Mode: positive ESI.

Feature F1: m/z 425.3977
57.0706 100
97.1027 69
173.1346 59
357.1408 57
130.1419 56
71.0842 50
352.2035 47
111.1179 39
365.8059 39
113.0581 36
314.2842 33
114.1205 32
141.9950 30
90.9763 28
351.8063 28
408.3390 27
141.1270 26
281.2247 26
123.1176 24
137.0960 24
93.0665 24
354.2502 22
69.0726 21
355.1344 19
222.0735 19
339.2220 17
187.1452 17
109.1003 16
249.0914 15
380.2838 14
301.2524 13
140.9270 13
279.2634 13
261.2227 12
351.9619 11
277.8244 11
By mass alone: 123.1176 C9H15+, 111.1179 C8H15+, 57.0706 C4H9+. Retention time: 12.0 min.

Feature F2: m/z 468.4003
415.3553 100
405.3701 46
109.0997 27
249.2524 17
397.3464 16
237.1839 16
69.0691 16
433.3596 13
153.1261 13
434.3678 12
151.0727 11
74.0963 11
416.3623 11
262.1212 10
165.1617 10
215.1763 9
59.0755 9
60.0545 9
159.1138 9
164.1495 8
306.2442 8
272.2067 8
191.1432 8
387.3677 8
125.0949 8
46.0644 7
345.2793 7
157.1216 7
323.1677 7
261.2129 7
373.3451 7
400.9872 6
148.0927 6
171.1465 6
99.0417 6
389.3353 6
By mass alone: 74.0963 C4H12N+, 69.0691 C5H9+, 46.0644 C2H8N+. Retention time: 12.1 min.

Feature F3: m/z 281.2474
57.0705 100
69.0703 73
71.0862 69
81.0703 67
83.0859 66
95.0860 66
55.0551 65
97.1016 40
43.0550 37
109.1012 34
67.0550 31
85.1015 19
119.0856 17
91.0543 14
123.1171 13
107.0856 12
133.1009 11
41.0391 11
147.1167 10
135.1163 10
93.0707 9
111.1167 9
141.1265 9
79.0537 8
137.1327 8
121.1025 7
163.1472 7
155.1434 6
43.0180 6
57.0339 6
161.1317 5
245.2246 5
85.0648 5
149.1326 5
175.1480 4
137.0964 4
Ion formula C18H33O2+; adduct and structure open. This scan alone may not settle the call. Estimated probability 0.98. Retention time: 12.2 min.
Annotated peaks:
41.0391 = C3H5+
43.0180 = C2H3O+
43.0550 = C3H7+
55.0551 = C4H7+
57.0339 = C3H5O+
57.0705 = C4H9+
67.0550 = C5H7+
69.0703 = C5H9+
71.0862 = C5H11+
79.0537 = C6H7+
81.0703 = C6H9+
83.0859 = C6H11+
85.0648 = C5H9O+
85.1015 = C6H13+
91.0543 = C7H7+
93.0707 = C7H9+
95.0860 = C7H11+
97.1016 = C7H13+
107.0856 = C8H11+
109.1012 = C8H13+
111.1167 = C8H15+
119.0856 = C9H11+
123.1171 = C9H15+
133.1009 = C10H13+
135.1163 = C10H15+
137.0964 = C9H13O+
137.1327 = C10H17+
141.1265 = C9H17O+
147.1167 = C11H15+
149.1326 = C11H17+
155.1434 = C10H19O+
163.1472 = C12H19+
245.2246 = C18H29+

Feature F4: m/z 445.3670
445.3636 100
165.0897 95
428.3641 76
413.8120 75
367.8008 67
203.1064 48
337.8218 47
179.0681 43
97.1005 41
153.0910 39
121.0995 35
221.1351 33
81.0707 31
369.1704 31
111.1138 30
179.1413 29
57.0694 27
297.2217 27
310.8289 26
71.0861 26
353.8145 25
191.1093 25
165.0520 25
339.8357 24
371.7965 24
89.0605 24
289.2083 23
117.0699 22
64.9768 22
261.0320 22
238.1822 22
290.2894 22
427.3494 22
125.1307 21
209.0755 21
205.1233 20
Tentative composition C29H49O3+. Some main peaks are unassigned, so the spectrum may be mixed. Retention time: 12.1 min.

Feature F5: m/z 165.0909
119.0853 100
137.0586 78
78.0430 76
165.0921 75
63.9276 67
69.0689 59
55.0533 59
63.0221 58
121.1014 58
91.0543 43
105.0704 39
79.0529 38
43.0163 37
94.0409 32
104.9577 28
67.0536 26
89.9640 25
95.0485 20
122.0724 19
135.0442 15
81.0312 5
Likely formula C10H12O2 ([M+H]+, ion C10H13O2+). Estimated probability 0.88. Retention time: 12.1 min.
Candidates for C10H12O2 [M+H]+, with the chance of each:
Eugenol, C=CCc1ccc(O)c(OC)c1 0.30
Thymoquinone, CC1=CC(=O)C(C(C)C)=CC1=O 0.03
Duroquinone, CC1=C(C)C(=O)C(C)=C(C)C1=O 0.03
other 0.64
Annotated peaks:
55.0533 = C4H7+
63.0221 = C5H3+
67.0536 = C5H7+
69.0689 = C5H9+
91.0543 = C7H7+
94.0409 = C6H6O+•
95.0485 = C6H7O+
105.0704 = C8H9+
119.0853 = C9H11+
121.1014 = C9H13+
122.0724 = C8H10O+•
135.0442 = C8H7O2+
137.0586 = C8H9O2+
165.0921 = C10H13O2+ (precursor)

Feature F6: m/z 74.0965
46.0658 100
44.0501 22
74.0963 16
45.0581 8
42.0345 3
Ion formula C4H12N+; adduct and structure open. May be an in-source fragment. Estimated probability 0.98. Retention time: 12.2 min.
Annotated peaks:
44.0501 = C2H6N+
46.0658 = C2H8N+
74.0963 = C4H12N+ (precursor)

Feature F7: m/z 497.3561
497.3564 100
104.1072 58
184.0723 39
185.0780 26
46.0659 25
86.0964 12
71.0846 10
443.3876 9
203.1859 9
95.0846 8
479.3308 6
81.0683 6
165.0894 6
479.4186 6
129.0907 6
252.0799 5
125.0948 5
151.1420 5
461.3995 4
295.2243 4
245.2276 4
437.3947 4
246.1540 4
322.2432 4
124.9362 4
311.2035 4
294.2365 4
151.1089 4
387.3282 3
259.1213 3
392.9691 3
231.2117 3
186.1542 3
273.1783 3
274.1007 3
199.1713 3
By mass alone: 104.1072 C5H14NO+, 86.0964 C5H12N+, 71.0846 C5H11+, 46.0659 C2H8N+. Possible markers: 104.1072 (choline). Retention time: 12.0 min.

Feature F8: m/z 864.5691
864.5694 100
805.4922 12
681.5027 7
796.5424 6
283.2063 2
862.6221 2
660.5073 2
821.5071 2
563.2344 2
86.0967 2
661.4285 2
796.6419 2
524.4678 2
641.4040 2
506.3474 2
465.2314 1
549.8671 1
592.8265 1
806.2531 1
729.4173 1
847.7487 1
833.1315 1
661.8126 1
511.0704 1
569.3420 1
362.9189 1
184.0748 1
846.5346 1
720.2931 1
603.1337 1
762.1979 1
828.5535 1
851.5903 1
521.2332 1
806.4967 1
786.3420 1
Likely formula C46H84NO10P ([M+Na]+, ion C46H84NNaO10P+). Estimated probability 0.74. Retention time: 12.3 min.
Annotated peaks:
86.0967 = C5H12N+
184.0748 = C12H10NO+
283.2063 = C20H27O+
805.4922 = C43H75NaO10P+
864.5694 = C46H84NNaO10P+ (precursor)

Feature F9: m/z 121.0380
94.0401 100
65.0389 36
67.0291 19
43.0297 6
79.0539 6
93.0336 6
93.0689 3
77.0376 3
By mass alone: 67.0291 C3H3N2+. Retention time: 12.2 min.

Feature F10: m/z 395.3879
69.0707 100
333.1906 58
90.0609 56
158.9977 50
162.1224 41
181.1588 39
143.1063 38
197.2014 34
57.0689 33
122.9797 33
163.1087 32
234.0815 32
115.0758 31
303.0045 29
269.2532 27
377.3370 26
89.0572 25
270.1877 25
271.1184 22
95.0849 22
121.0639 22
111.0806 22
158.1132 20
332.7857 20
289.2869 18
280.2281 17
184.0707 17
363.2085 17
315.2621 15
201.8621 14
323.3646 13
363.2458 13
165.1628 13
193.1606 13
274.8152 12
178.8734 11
By mass alone: 162.1224 C6H16N3O2+, 115.0758 C6H11O2+, 95.0849 C7H11+, 69.0707 C5H9+, 57.0689 C4H9+. Retention time: 12.3 min.

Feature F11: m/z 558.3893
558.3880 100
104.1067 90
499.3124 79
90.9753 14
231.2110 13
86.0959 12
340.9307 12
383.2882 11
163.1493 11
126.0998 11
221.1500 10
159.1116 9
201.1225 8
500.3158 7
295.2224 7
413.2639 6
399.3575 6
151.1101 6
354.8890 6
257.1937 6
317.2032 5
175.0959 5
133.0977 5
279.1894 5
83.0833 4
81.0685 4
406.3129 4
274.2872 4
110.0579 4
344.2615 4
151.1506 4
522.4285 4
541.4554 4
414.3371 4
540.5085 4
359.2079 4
Likely the lipid LPC O-20:1 (C28H58NO6P, [M+Na]+). Estimated probability 0.74. Retention time: 12.1 min.
Annotated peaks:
86.0959 = C5H12N+
104.1067 = C5H14NO+
110.0579 = C4H9NNaO+
151.1101 = C8H16NaO+
221.1500 = C12H22NaO2+
231.2110 = C17H27+
295.2224 = C16H32NaO3+
414.3371 = C27H44NO2+
499.3124 = C25H49NaO6P+
558.3880 = C28H58NNaO6P+ (precursor)

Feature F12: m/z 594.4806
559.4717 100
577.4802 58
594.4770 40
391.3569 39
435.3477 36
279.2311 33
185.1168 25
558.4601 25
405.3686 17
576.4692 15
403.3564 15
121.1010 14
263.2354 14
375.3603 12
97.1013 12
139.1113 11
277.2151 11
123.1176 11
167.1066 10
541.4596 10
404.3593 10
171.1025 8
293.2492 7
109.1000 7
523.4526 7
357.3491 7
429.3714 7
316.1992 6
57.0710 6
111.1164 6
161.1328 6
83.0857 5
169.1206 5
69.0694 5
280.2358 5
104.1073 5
Mass differences fit H2O to 576.4692, 2 H2O to 558.4601. By mass alone: 161.1328 C12H17+, 123.1176 C9H15+, 121.1010 C9H13+, 111.1164 C8H15+, 97.1013 C7H13+, 83.0857 C6H11+, 69.0694 C5H9+, 57.0710 C4H9+. Retention time: 12.1 min.

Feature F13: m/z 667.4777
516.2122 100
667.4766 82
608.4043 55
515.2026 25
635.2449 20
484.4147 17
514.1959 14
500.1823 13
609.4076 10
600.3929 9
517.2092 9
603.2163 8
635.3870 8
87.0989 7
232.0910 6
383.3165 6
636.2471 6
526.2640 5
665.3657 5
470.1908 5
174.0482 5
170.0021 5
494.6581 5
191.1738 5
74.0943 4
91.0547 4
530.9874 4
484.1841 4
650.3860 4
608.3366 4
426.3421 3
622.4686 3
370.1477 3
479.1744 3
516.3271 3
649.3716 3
Tentative composition C35H69N2NaO6P+. Another ion of the same compound would help confirm this. Retention time: 12.3 min.

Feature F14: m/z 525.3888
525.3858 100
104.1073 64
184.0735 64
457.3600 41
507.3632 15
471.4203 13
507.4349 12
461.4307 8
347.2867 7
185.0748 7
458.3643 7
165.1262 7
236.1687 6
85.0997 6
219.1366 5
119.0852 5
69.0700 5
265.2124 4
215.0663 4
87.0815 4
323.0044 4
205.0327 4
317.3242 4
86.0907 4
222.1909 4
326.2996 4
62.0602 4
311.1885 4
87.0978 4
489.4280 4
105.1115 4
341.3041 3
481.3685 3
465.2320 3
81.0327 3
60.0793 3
By mass alone: 119.0852 C9H11+, 104.1073 C5H14NO+, 87.0815 C5H11O+, 69.0700 C5H9+, 62.0602 C2H8NO+. Possible markers: 104.1073 (choline). Retention time: 12.2 min.

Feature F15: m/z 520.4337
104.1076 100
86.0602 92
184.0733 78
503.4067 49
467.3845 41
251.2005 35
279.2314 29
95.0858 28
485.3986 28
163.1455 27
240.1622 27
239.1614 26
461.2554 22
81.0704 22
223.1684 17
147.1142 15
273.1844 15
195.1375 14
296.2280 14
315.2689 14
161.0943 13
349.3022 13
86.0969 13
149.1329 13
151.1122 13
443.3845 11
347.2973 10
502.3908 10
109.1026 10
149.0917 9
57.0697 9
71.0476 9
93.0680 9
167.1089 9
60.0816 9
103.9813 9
Mass differences fit NH3 to 503.4067. By mass alone: 151.1122 C10H15O+, 149.1329 C11H17+, 104.1076 C5H14NO+, 95.0858 C7H11+, 86.0969 C5H12N+, 86.0602 C4H8NO+, 81.0704 C6H9+, 60.0816 C3H10N+, 57.0697 C4H9+. Possible markers: 104.1076 (choline). Retention time: 12.3 min.

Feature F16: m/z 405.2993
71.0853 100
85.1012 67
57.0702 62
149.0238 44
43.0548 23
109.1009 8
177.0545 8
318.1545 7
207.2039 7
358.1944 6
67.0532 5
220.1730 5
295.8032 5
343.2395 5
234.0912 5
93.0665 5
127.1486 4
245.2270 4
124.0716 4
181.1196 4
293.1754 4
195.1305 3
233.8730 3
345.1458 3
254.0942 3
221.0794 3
Tentatively 2-O-(6-methylheptyl) 1-O-nonyl benzene-1,2-dicarboxylate, CCCCCCCCCOC(=O)c1ccccc1C(=O)OCCCCCC(C)C or a related isomer (C25H40O4, [M+H]+). Class: Benzene and substituted derivatives. Estimated probability 0.50. Retention time: 12.3 min.
Annotated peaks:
43.0548 = C3H7+
57.0702 = C4H9+
67.0532 = C5H7+
71.0853 = C5H11+
85.1012 = C6H13+
109.1009 = C8H13+
127.1486 = C9H19+
149.0238 = C8H5O3+
177.0545 = C10H9O3+

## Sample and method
Sample origin: Homo sapiens
MS platform: 6545 Q-TOF LC/MS
Run details: method: reversed-phase LC; dose: 5 uL injection
Title: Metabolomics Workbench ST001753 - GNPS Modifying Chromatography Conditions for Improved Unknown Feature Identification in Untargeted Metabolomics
